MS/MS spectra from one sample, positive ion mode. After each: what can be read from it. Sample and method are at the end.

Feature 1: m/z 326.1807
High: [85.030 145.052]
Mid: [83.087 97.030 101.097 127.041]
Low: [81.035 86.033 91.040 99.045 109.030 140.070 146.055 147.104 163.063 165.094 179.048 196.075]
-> The ion is C13H28NO8+. Another ion of the same compound would help confirm this. RT = 128 s

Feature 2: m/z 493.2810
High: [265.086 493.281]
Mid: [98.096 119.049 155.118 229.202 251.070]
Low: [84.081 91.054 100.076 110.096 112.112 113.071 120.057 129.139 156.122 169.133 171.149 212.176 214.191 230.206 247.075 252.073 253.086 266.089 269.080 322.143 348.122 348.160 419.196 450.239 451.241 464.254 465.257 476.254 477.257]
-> Tentatively O=C1C2c3cc(ccc3OC2c2ccc(O)cc2)C2CC(O)=NCCCN1CCCCNCCCN2 or a related isomer (C28H36N4O4, [M+H]+). Class: 2-arylbenzofuran flavonoids. RT = 128 s.
Peak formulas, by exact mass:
  493.281 precursor
  476.254 C28H34N3O4+ loss of NH3
  464.254 C27H34N3O4+ loss of CH3N
  450.239 C26H32N3O4+ loss of C2H5N
  419.196 C25H27N2O4+ loss of C3H10N2
  348.160 C22H22NO3+
  322.143 C20H20NO3+
  269.080 C16H13O4+
  265.086 C17H13O3+
  253.086 C16H13O3+
  251.070 C16H11O3+
  247.075 C17H11O2+
  229.202 C11H25N4O+
  214.191 C11H24N3O+
  212.176 C11H22N3O+
  169.133 C9H17N2O+
  155.118 C8H15N2O+
  129.139 C7H17N2+
  120.057 C8H8O+•
  119.049 C8H7O+
  113.071 C5H9N2O+
  112.112 C7H14N+
  110.096 C7H12N+
  100.076 C5H10NO+
  98.096 C6H12N+
  91.054 C7H7+
  84.081 C5H10N+
Chance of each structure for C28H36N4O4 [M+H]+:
  O=C1C2c3cc(ccc3OC2c2ccc(O)cc2)C2CC(O)=NCCCN1CCCCNCCCN2 (0.35)
  O=C1CC2NCCCNCCCCN(CCCN1)C(=O)C=Cc1ccc(O)c(c1)Oc1ccc2cc1 (0.12)
  O=C1CC2NCCCNCCCCN(CCCN1)C(=O)C1c3c(cccc32)OC1c1ccc(O)cc1 (0.11)
  O=C1CC2NCCCCNCCCN(CCCN1)C(=O)C1c3cc2ccc3OC1c1ccc(O)cc1 (0.06)
  something else (0.36)

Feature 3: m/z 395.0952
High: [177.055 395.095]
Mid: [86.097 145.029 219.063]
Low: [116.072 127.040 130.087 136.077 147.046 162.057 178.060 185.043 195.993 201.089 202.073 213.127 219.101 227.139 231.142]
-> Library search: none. No formula scored well. Losses from the precursor: C6H8O6 to 219.063. By mass alone: 130.087 C6H12NO2+, 116.072 C5H10NO2+, 86.097 C5H12N+. RT = 129 s

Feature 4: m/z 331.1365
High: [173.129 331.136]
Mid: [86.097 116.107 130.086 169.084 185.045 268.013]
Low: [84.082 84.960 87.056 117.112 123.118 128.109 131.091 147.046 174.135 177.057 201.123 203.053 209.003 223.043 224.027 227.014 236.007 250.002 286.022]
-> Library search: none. No formula scored well. Losses from the precursor: C6H10O5 to 169.084. By mass alone: 87.056 C3H7N2O+, 86.097 C5H12N+, 84.082 C5H10N+. RT = 129 s

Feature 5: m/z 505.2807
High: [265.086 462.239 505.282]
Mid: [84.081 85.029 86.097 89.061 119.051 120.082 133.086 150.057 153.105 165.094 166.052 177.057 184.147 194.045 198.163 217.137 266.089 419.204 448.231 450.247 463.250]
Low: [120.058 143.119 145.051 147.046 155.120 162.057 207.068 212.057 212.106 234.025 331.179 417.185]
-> Best ion formula, uncertain: C29H37N4O4+. A better scan would help confirm this. RT = 131 s.
Peak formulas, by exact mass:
  505.282 precursor
  462.239 C27H32N3O4+ loss of C2H5N
  331.179 C22H23N2O+
  265.086 C17H13O3+
  212.106 C14H14NO+
  207.068 C12H7N4+
  194.045 C9H8NO4+
  177.057 C13H7N+•
  166.052 C11H6N2+•
  145.051 C7H5N4+
  86.097 C5H12N+
  85.029 C4H5O2+
  84.081 C5H10N+

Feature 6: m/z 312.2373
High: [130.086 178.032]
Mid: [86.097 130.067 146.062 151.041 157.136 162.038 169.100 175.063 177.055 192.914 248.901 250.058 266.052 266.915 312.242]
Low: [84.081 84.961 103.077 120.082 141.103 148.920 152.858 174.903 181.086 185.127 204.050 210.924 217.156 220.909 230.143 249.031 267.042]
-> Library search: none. No formula scored well. By mass alone: 86.097 C5H12N+, 84.081 C5H10N+. RT = 131 s

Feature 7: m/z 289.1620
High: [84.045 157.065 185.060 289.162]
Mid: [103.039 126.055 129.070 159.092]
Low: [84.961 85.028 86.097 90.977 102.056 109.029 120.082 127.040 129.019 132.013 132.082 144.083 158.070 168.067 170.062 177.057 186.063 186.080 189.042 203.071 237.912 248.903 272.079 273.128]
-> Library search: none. No formula scored well. By mass alone: 129.070 C10H9+, 126.055 C6H8NO2+, 86.097 C5H12N+, 85.028 C4H5O2+, 84.045 C4H6NO+. RT = 132 s

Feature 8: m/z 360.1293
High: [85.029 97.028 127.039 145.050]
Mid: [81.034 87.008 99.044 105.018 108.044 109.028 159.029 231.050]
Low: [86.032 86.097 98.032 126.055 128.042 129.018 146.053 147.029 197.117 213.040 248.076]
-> Likely O=C(O)CC(=O)OCC1OC(Oc2ccccc2)C(O)C(O)C1O or a close isomer (C15H18O9, [M+NH4]+). RT = 132 s.
Peak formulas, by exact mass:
  231.050 C9H11O7+
  213.040 C9H9O6+
  197.117 C11H17O3+
  159.029 C6H7O5+
  147.029 C5H7O5+
  145.050 C6H9O4+
  129.018 C5H5O4+
  127.039 C6H7O3+
  109.028 C6H5O2+
  105.018 C3H5O4+
  99.044 C5H7O2+
  97.028 C5H5O2+
  87.008 C3H3O3+
  85.029 C4H5O2+
  81.034 C5H5O+
Chance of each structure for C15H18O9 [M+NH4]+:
  O=C(O)CC(=O)OCC1OC(Oc2ccccc2)C(O)C(O)C1O (0.72)
  something else (0.28)

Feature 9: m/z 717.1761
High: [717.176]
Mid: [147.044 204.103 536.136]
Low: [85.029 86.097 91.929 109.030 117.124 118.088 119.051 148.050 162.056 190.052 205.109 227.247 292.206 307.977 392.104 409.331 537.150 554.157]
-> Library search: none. No formula scored well. By mass alone: 86.097 C5H12N+, 85.029 C4H5O2+. RT = 132 s

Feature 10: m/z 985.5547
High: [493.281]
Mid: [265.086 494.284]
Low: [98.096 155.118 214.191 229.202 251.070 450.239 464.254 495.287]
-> Best ion formula, uncertain: C56H73N8O8+. RT = 133 s.
Peak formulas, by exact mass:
  251.070 C16H11O3+
  229.202 C11H25N4O+
  155.118 C8H15N2O+

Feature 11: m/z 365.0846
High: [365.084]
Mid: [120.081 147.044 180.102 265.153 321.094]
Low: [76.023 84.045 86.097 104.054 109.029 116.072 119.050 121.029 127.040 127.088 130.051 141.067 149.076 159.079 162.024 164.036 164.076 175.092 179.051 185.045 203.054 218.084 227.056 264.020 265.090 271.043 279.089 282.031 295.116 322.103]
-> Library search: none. No formula scored well. Losses from the precursor: CO2 to 321.094. By mass alone: 120.081 C8H10N+, 109.029 C6H5O2+, 86.097 C5H12N+, 84.045 C4H6NO+. RT = 133 s

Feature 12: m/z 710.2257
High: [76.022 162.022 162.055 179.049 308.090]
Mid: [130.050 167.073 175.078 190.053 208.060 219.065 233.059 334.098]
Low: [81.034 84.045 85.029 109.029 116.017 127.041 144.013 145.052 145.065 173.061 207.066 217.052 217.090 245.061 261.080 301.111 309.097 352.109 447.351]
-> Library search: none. No formula scored well. By mass alone: 130.050 C5H8NO3+, 81.034 C5H5O+. RT = 133 s

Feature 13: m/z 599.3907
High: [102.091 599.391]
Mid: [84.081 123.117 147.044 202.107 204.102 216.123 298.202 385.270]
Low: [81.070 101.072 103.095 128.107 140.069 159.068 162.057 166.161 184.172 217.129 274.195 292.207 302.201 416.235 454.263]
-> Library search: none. No formula scored well. By mass alone: 128.107 C7H14NO+, 123.117 C9H15+, 84.081 C5H10N+, 81.070 C6H9+. RT = 134 s

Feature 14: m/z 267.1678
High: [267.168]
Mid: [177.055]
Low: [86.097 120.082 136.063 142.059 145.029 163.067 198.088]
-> The ion is C12H24N2NaO3+. Another ion of the same compound would help confirm this. RT = 134 s

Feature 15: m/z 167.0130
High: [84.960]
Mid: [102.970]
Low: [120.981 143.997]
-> Likely inorganic or metal-containing ion. RT = 135 s

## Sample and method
Species: Zea mays
Mass spectrometer: Q-Exactive
Preparation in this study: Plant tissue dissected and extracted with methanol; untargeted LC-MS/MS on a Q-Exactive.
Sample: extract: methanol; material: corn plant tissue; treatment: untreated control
Title: Corn-Bacillus Interaction V
